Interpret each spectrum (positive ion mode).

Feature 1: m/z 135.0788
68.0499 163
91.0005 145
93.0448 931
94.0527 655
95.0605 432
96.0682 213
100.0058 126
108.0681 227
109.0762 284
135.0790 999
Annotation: Precursor loses HCN to 108.0681. Small ions: 95.0605 C5H7N2+, 93.0448 C5H5N2+, 68.0499 C4H6N+. Elutes at 7.0 min.

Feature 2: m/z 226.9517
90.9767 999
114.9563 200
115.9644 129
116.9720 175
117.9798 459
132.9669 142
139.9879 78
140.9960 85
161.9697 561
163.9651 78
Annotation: Likely inorganic or metal-containing ion. Elutes at 7.3 min.

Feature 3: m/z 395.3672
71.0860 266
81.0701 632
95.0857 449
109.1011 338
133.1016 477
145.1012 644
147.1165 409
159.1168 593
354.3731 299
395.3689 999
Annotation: Ion C29H47+, likely [M+H-2H2O]+ of C29H50O2; structure open. Likely class: Steroids and steroid derivatives. Elutes at 7.1 min.
Annotated peaks: 71.0860 C5H11+; 81.0701 C6H9+; 95.0857 C7H11+; 109.1011 C8H13+; 145.1012 C11H13+; 147.1165 C11H15+; 159.1168 C12H15+; 395.3689 precursor

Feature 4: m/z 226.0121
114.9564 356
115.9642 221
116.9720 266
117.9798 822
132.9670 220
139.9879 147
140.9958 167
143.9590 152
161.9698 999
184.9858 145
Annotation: Likely inorganic or metal-containing ion. Elutes at 7.0 min.

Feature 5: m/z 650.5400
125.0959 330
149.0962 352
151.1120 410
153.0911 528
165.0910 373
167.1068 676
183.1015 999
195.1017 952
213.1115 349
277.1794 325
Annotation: Small ions: 151.1120 C10H15O+, 149.0962 C10H13O+. Elutes at 7.0 min.

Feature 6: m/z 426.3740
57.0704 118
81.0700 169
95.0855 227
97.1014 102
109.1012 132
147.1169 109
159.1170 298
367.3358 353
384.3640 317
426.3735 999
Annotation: Best ion formula, uncertain: C29H48NO+. Likely class: Steroids and steroid derivatives. Elutes at 7.1 min.
Chance of each structure: 7% CC(=O)NC1CCC2(C)C(=CC=C3C2CCC2(C)C3CCC2C(C)CCCC(C)C)C1 as [M+H]+; 4% CC(=O)NC1CC2C3CCC(C(C)CCCC(C)C)C3(C)CCC2C2(C)CCC(O)CC12O as [M+H-2H2O]+; 89% other
Annotated peaks: 57.0704 C4H9+; 81.0700 C6H9+; 95.0855 C7H11+; 97.1014 C7H13+; 109.1012 C8H13+; 147.1169 C11H15+; 159.1170 C12H15+; 367.3358 C27H43+; 384.3640 C27H46N+; 426.3735 precursor

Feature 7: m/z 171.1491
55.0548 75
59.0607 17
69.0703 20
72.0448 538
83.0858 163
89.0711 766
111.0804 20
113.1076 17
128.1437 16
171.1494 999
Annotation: Ion C9H19N2O+, likely [M+H]+ of C9H18N2O; structure open. Elutes at 7.1 min.
Chance of each structure for C9H18N2O [M+H]+: 28% 3-Cyclohexyl-1,1-dimethylurea, CN(C)C(=O)NC1CCCCC1; 72% other
Annotated peaks: 55.0548 C4H7+; 72.0448 C3H6NO+; 83.0858 C6H11+; 89.0711 C3H9N2O+; 171.1494 precursor

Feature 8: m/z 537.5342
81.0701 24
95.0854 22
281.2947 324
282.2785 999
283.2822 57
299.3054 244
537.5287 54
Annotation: Tentatively N-[2-(hexadecanoylamino)ethyl]hexadecanamide, CCCCCCCCCCCCCCCC(=O)NCCNC(=O)CCCCCCCCCCCCCCC or a related isomer (C34H68N2O2, [M+H]+). Likely class: Fatty Acyls. Elutes at 6.9 min.
Chance of each structure for C34H68N2O2 [M+H]+: 68% N-[2-(hexadecanoylamino)ethyl]hexadecanamide, CCCCCCCCCCCCCCCC(=O)NCCNC(=O)CCCCCCCCCCCCCCC; 32% other
Annotated peaks: 281.2947 C18H37N2+; 282.2785 C18H36NO+; 299.3054 C18H39N2O+

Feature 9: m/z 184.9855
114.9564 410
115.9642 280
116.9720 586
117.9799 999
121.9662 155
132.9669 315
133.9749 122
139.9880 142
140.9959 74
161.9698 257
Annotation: Likely inorganic or metal-containing ion. Elutes at 7.1 min.

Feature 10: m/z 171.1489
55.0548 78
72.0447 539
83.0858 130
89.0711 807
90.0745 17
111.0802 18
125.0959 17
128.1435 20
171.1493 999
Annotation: Ion C9H19N2O+, likely [M+H]+ of C9H18N2O; structure open. Elutes at 6.8 min.
Chance of each structure for C9H18N2O [M+H]+: 28% 3-Cyclohexyl-1,1-dimethylurea, CN(C)C(=O)NC1CCCCC1; 72% other
Annotated peaks: 55.0548 C4H7+; 72.0447 C3H6NO+; 83.0858 C6H11+; 89.0711 C3H9N2O+; 171.1493 precursor

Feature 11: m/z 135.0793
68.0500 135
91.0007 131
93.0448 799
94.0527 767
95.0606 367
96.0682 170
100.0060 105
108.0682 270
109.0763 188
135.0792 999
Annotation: Precursor loses HCN to 108.0682. Small ions: 95.0606 C5H7N2+, 93.0448 C5H5N2+, 68.0500 C4H6N+. Elutes at 7.1 min.

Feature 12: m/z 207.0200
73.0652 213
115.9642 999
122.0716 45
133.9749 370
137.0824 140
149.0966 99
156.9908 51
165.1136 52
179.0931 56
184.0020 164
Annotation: No annotation. Elutes at 6.8 min.

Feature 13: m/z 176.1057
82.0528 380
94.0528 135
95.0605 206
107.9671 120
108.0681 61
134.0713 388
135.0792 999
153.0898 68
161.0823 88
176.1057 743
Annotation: Small ions: 161.0823 C8H9N4+, 134.0713 C7H8N3+. Elutes at 7.3 min.

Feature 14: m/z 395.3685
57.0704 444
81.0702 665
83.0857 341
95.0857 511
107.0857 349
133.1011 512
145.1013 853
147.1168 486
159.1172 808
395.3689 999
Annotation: Ion C29H47+, likely [M+H-2H2O]+ of C29H50O2; structure open. Likely class: Steroids and steroid derivatives. Elutes at 7.3 min.
Annotated peaks: 57.0704 C4H9+; 81.0702 C6H9+; 83.0857 C6H11+; 95.0857 C7H11+; 107.0857 C8H11+; 145.1013 C11H13+; 147.1168 C11H15+; 159.1172 C12H15+; 395.3689 precursor

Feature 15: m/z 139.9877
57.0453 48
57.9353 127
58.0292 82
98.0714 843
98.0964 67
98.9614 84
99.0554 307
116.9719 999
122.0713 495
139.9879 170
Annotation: Likely inorganic or metal-containing ion. This scan alone may not settle the call. Elutes at 7.0 min.

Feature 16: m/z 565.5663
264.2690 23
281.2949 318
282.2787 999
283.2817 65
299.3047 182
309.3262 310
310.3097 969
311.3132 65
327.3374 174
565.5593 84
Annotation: [M+H]+ of C36H72N2O2; probably N-[2-(hexadecanoylamino)ethyl]octadecanamide, CCCCCCCCCCCCCCCCCC(=O)NCCNC(=O)CCCCCCCCCCCCCCC or a near isomer. Likely class: Fatty Acyls. Elutes at 7.1 min.
Chance of each structure for C36H72N2O2 [M+H]+: 73% N-[2-(hexadecanoylamino)ethyl]octadecanamide, CCCCCCCCCCCCCCCCCC(=O)NCCNC(=O)CCCCCCCCCCCCCCC; 27% other
Annotated peaks: 281.2949 C18H37N2+; 282.2787 C18H36NO+; 299.3047 C18H39N2O+; 309.3262 C20H41N2+; 310.3097 C20H40NO+; 327.3374 C20H43N2O+

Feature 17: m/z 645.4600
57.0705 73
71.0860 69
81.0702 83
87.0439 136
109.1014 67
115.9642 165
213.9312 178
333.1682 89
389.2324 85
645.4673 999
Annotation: Small ions: 109.1014 C8H13+, 87.0439 C4H7O2+, 81.0702 C6H9+, 71.0860 C5H11+, 57.0705 C4H9+. Elutes at 7.0 min.

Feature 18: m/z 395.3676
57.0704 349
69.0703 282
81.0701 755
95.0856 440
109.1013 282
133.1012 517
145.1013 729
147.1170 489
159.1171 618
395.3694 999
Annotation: Ion C29H47+, likely [M+H-2H2O]+ of C29H50O2; structure open. Likely class: Steroids and steroid derivatives. Elutes at 6.9 min.
Annotated peaks: 57.0704 C4H9+; 69.0703 C5H9+; 81.0701 C6H9+; 95.0856 C7H11+; 109.1013 C8H13+; 145.1013 C11H13+; 147.1170 C11H15+; 159.1171 C12H15+; 395.3694 precursor

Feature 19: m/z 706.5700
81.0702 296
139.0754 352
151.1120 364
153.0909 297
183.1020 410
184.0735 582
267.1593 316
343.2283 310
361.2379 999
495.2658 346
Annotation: Small ions: 151.1120 C10H15O+, 81.0702 C6H9+. Elutes at 7.2 min.

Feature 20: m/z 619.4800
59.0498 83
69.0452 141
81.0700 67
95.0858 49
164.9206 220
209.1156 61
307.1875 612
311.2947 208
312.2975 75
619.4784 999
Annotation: Best ion formula, uncertain: C33H68N2O6P+. This scan alone may not settle the call. Elutes at 7.2 min.

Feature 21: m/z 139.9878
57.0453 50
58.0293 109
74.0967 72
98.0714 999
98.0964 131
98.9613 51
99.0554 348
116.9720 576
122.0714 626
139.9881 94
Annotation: Likely inorganic or metal-containing ion. This scan alone may not settle the call. Elutes at 7.4 min.

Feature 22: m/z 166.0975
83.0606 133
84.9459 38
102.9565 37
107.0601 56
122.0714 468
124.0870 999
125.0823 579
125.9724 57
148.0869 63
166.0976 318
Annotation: Ion C8H12N3O+, likely [M+H]+ of C8H11N3O; structure open. Elutes at 6.9 min.
Chance of each structure for C8H11N3O [M+H]+: 5% N-[(2-methylpyrimidin-4-yl)methyl]acetamide, CC(=O)NCc1ccnc(C)n1; 5% CC(=O)Cc1cnc(C)nc1N (in silico); 3% Cc1ncc(CCC=O)c(N)n1 (in silico); 87% other
Annotated peaks: 83.0606 C4H7N2+; 107.0601 C6H7N2+; 122.0714 C6H8N3+; 124.0870 C6H10N3+; 148.0869 C8H10N3+; 166.0976 precursor

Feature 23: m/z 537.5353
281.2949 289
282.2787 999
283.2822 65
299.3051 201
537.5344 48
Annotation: Tentatively N-[2-(hexadecanoylamino)ethyl]hexadecanamide, CCCCCCCCCCCCCCCC(=O)NCCNC(=O)CCCCCCCCCCCCCCC or a related isomer (C34H68N2O2, [M+H]+). Likely class: Fatty Acyls. Elutes at 7.1 min.
Chance of each structure for C34H68N2O2 [M+H]+: 68% N-[2-(hexadecanoylamino)ethyl]hexadecanamide, CCCCCCCCCCCCCCCC(=O)NCCNC(=O)CCCCCCCCCCCCCCC; 32% other
Annotated peaks: 281.2949 C18H37N2+; 282.2787 C18H36NO+; 299.3051 C18H39N2O+; 537.5344 precursor

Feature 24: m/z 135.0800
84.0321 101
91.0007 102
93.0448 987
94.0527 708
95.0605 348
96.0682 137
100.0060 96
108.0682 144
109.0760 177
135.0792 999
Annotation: Best ion formula, uncertain: C9H11O+. May be an in-source fragment. Much of the strong signal is not assigned to this ion. Elutes at 7.3 min.

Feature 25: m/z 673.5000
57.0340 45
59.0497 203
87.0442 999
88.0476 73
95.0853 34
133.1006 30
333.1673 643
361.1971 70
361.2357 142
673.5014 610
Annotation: Small ions: 87.0442 C4H7O2+, 59.0497 C3H7O+. Elutes at 7.4 min.

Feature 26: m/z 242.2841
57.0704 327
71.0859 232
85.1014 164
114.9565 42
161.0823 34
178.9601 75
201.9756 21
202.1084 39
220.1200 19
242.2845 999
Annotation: Composition C16H36N+; not identified further. Likely class: Organonitrogen compounds. This scan alone may not settle the call. Elutes at 7.1 min.
Annotated peaks: 57.0704 C4H9+; 71.0859 C5H11+; 85.1014 C6H13+; 242.2845 precursor

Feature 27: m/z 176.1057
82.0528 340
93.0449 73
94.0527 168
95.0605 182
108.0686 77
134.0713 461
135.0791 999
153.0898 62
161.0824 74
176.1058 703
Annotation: Small ions: 161.0824 C8H9N4+, 134.0713 C7H8N3+. Elutes at 7.0 min.

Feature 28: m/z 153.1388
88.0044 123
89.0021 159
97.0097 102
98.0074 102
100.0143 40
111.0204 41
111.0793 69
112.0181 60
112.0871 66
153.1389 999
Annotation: Composition C9H17N2+; not identified further. This ion alone may not settle the call. Elutes at 7.3 min.

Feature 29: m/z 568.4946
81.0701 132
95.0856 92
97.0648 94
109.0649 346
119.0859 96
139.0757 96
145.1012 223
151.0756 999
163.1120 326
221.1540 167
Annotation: Ranked ion formulas (unconfirmed): C34H66NO5+ 0.89. The first would be C34H62O5 as [M+NH4]+. Under C34H66NO5+: assigned ions: 221.1540 C14H21O2+, 163.1120 C11H15O+, 151.0756 C9H11O2+, 145.1012 C11H13+, 139.0757 C8H11O2+, 119.0859 C9H11+, 109.0649 C7H9O+, 97.0648 C6H9O+, 95.0856 C7H11+, 81.0701 C6H9+. Elutes at 6.8 min.

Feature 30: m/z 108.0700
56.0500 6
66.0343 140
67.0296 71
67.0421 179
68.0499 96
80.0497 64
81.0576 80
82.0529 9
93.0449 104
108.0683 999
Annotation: Small ions: 93.0449 C5H5N2+, 80.0497 C5H6N+, 68.0499 C4H6N+, 67.0296 C3H3N2+, 66.0343 C4H4N+. Elutes at 7.3 min.

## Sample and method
Organism: Homo sapiens
Mass spectrometer: Q Exactive
Clinical group: healthy
Method: C18 positive ESI, Q Exactive
Material: oral cavity
Extract: ethanol-water (9:1)
Title: Amerindians UrbanizationGradient
